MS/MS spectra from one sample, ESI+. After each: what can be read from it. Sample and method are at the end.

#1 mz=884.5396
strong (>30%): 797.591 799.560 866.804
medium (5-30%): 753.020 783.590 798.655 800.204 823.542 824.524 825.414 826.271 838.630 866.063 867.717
Losses from the precursor: C2H4O2 to 824.524. Retention time: 2168 s.

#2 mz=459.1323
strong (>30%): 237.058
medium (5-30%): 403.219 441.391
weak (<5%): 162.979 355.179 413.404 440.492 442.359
Tentative formulas, best first: C24H24N2NaO4S+ (60% of fragment height). Retention time: 2301 s.

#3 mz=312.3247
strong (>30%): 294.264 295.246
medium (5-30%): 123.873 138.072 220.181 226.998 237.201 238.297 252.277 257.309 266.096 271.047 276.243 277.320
The ion is C20H42NO+. This scan alone may not settle the call. Retention time: 2506 s.

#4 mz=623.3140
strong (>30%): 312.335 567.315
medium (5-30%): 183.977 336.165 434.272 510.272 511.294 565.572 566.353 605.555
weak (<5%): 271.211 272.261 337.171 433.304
Ion formula probably C33H51O7P2+. What was isolated is the M+2 isotope of that ion. Retention time: 2320 s.

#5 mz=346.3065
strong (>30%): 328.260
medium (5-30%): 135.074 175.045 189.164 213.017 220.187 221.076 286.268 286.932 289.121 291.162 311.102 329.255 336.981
The ion is C21H41NNaO+. This ion alone may not settle the call. Some main peaks are unassigned, so the spectrum may be mixed. Retention time: 2091 s.

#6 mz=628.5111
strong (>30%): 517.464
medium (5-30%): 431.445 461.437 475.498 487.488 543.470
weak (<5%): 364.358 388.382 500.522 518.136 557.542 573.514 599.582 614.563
Reads as inorganic or metal-containing ion. This scan alone may not settle the call. Retention time: 2115 s.

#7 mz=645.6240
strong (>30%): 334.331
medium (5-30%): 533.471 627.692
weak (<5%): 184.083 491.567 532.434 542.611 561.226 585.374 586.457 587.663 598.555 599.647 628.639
Ion formula probably C40H82N2NaO2+. This ion alone may not settle the call. Retention time: 2330 s.

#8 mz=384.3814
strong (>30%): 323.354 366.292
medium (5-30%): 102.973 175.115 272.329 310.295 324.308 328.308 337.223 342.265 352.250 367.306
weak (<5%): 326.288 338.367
Ion formula probably C24H50NO2+. Some main peaks are unassigned, so the spectrum may be mixed. Retention time: 2401 s.

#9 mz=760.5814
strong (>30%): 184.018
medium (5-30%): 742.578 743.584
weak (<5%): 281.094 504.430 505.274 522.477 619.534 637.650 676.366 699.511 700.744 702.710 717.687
The ion is C42H83NO8P+. This scan alone may not settle the call. Some main peaks are unassigned, so the spectrum may be mixed. Retention time: 2422 s.

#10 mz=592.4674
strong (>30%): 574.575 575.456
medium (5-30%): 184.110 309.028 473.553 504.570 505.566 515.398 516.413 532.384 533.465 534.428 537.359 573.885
The ion is C32H67NO6P+. This scan alone may not settle the call. Retention time: 2418 s.

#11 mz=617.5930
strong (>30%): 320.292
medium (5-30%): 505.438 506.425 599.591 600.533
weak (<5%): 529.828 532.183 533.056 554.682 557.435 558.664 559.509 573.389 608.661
Ion formula probably C38H78N2NaO2+. Retention time: 2109 s.
Peak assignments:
- m/z 320.292 C19H39NNaO+

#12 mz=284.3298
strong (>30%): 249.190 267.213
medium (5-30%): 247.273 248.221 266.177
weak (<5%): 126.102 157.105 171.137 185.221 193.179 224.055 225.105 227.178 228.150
Ion formula probably C19H42N+. Some main peaks are unassigned, so the spectrum may be mixed. Retention time: 2184 s.

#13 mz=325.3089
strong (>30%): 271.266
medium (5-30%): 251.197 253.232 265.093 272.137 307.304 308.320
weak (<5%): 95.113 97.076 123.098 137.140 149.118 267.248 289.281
The ion is C21H41O2+. This scan alone may not settle the call. Some main peaks are unassigned, so the spectrum may be mixed. Retention time: 2171 s.

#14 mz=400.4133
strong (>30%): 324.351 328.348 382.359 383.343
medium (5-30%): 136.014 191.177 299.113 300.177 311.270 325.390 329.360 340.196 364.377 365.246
Ion formula probably C25H54NO2+. This scan alone may not settle the call. Retention time: 2201 s.

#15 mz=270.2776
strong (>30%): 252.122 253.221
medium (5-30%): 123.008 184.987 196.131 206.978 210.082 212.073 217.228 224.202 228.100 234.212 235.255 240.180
Ion formula probably C17H36NO+. Some main peaks are unassigned, so the spectrum may be mixed. Retention time: 2397 s.

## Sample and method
Species: Homo sapiens
Instrument: LTQ Orbitrap Velos
Treatment: mock infection
Time: 12 hours
Material: Calu-3 2B4 cells
Method: lipidomics, positive mode
Study: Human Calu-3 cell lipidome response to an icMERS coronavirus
